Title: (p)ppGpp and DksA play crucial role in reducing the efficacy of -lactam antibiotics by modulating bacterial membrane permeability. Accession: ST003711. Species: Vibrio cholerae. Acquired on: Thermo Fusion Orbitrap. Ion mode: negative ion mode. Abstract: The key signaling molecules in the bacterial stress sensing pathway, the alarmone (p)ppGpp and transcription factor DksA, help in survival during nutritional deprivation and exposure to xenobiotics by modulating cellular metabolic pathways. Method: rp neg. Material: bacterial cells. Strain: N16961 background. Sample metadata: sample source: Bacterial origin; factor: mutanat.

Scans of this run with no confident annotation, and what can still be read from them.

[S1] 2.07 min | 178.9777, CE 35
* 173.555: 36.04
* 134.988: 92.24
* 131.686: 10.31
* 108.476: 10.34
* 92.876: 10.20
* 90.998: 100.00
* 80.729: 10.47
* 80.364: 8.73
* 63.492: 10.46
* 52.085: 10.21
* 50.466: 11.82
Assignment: Reads as inorganic or metal-containing ion. A better scan would help confirm this. (p = 0.78)

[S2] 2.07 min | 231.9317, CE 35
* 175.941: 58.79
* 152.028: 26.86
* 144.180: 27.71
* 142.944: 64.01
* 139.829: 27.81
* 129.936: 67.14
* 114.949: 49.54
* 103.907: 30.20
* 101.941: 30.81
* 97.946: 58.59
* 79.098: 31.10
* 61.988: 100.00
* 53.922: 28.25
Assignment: Reads as inorganic or metal-containing ion. (p = 0.80)

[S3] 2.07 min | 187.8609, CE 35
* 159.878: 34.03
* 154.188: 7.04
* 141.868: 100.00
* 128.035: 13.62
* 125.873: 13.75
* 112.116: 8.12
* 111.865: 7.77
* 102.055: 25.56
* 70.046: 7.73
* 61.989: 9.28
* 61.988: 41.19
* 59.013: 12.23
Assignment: Reads as inorganic or metal-containing ion. (p = 0.80) The spectrum may be mixed.

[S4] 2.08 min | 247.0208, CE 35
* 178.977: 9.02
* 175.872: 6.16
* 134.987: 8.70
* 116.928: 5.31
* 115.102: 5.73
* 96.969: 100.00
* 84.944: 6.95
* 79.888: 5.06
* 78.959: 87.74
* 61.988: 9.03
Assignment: [M-H]- of C8H10NO6P, probably Pyridoxal 5'-phosphate, Cc1ncc(COP(=O)(O)O)c(C=O)c1O. The selected precursor is its M+1 isotope peak. (p = 0.73)

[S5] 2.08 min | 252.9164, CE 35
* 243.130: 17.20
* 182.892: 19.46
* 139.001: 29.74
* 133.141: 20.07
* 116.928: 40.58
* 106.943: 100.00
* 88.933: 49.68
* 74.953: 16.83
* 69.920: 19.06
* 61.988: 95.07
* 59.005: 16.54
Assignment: Reads as inorganic or metal-containing ion. (p = 0.80)

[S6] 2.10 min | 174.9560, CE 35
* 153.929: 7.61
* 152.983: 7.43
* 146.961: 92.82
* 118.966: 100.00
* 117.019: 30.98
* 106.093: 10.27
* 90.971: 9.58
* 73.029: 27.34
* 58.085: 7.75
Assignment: Probably not a sample metabolite as such: calcium adduct ion, CaC3H3O6-. (p = 0.89)

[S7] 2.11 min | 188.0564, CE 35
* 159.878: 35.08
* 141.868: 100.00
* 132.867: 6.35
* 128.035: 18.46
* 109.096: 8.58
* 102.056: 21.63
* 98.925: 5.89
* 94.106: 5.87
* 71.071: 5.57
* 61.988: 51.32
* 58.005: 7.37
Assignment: Ion formula C7H10NO5-; adduct and structure open. Some main peaks are unassigned, so the spectrum may be mixed. The spectrum may be mixed.

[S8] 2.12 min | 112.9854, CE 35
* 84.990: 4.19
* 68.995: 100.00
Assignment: Tentatively Trifluoroacetic acid, O=C(O)C(F)(F)F (C2HF3O2, [M-H]-). Likely class: Carboxylic acids and derivatives. (p = 0.51).
Peak formulas, by exact mass: 84.990 CF3O- (CO lost); 68.995 CF3- (CO2 lost)
Structure candidates for C2HF3O2 [M-H]-, most likely first: Trifluoroacetic acid, O=C(O)C(F)(F)F 51%; not listed 49%

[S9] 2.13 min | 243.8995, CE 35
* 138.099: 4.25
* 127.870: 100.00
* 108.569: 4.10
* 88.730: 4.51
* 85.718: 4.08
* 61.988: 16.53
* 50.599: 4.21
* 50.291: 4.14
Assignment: Reads as inorganic or metal-containing ion. A better scan would help confirm this. (p = 0.78) The spectrum may be mixed.

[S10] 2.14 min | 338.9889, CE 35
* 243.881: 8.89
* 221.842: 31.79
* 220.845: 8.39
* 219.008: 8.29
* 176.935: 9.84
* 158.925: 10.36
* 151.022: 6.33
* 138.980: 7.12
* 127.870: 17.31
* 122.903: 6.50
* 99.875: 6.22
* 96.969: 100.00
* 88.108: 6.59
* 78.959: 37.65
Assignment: Ion C6H13O12P2-, likely [M-H]- of C6H14O12P2; structure open. A better scan would help confirm this. (p = 0.91).
Peak formulas, by exact mass: 138.980 C2H4O5P-; 96.969 H2O4P-; 78.959 O3P-
Structure candidates for C6H14O12P2 [M-H]-, most likely first: Fructose 2,6-bisphosphate, O=P(O)(O)OCC1OC(CO)(OP(=O)(O)O)C(O)C1O 38%; Fosfructose, O=P(O)(O)OCC1OC(O)(COP(=O)(O)O)C(O)C1O 14%; Glucose-1,6-diphosphate, O=P(O)(O)OCC1OC(OP(=O)(O)O)C(O)C(O)C1O 13%; 1,6-di-O-phosphono-fructose, O=C(COP(=O)(O)O)C(O)C(O)C(O)COP(=O)(O)O 6%; not listed 29%

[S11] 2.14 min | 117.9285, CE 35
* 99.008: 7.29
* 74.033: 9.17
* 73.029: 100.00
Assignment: Reads as inorganic or metal-containing ion. A better scan would help confirm this. (p = 0.78) The spectrum may be mixed.

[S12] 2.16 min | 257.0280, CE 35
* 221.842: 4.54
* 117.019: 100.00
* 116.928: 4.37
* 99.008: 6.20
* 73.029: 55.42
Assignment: Reads as inorganic or metal-containing ion. A better scan would help confirm this. (p = 0.78)

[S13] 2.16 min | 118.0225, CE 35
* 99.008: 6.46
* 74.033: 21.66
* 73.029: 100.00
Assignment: Not annotated.

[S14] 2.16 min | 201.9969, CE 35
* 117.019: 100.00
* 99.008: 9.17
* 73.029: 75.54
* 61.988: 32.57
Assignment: Unknown.

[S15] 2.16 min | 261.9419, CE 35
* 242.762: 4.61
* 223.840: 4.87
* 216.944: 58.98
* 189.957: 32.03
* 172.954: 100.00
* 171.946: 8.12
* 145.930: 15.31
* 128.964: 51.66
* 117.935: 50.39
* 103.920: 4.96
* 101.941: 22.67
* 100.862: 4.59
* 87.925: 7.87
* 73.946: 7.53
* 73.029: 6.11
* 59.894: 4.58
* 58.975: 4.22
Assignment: Reads as inorganic or metal-containing ion. (p = 0.80)

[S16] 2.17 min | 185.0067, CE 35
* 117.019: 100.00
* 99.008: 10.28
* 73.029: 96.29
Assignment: Tentatively Succinic acid, O=C(O)CCC(=O)O (C4H6O4, [M-H+HCOONa]-). Another ion of the same compound would help confirm this. (p = 0.69).
Peak formulas, by exact mass: 117.019 C4H5O4- (CHNaO2 lost); 99.008 C4H3O3- (CH3NaO3 lost); 73.029 C3H5O2-

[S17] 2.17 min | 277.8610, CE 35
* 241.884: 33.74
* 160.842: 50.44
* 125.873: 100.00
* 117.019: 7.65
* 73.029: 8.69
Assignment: Reads as inorganic or metal-containing ion. (p = 0.80)

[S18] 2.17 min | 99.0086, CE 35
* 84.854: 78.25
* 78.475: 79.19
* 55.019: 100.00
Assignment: Ion formula probably C4H3O3-. A better scan would help confirm this.

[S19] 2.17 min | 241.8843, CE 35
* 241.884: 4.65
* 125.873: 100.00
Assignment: Reads as inorganic or metal-containing ion. A better scan would help confirm this. (p = 0.78)

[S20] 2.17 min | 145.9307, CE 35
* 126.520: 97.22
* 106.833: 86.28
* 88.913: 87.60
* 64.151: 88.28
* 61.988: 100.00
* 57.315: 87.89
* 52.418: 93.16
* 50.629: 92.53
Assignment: Reads as inorganic or metal-containing ion. A better scan would help confirm this. (p = 0.78)

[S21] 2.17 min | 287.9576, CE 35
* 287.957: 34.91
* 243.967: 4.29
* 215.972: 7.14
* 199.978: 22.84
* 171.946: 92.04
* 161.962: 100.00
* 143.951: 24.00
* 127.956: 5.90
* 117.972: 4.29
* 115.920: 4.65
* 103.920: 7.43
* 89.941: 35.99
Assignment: Reads as inorganic or metal-containing ion. (p = 0.80)

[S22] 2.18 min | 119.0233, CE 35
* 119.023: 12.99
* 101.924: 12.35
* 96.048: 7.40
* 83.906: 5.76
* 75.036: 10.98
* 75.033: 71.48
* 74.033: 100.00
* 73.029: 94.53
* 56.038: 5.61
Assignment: Neutral losses: CO2 to 75.033.

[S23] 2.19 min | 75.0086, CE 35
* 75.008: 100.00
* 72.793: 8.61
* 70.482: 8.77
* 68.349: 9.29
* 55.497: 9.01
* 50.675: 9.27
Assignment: Ion formula C2H3O3-; adduct and structure open. A better scan would help confirm this.

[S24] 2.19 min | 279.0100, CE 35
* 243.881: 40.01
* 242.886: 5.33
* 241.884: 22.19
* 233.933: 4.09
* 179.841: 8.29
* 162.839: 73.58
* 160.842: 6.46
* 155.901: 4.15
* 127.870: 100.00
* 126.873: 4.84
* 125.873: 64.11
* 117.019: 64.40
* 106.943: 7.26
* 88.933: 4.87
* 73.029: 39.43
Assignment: Reads as inorganic or metal-containing ion. (p = 0.80)

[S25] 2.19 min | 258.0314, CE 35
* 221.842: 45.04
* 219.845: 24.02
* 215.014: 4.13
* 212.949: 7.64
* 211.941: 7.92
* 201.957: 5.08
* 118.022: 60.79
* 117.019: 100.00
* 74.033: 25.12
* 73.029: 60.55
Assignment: Reads as inorganic or metal-containing ion. A better scan would help confirm this. (p = 0.78) The spectrum may be mixed.
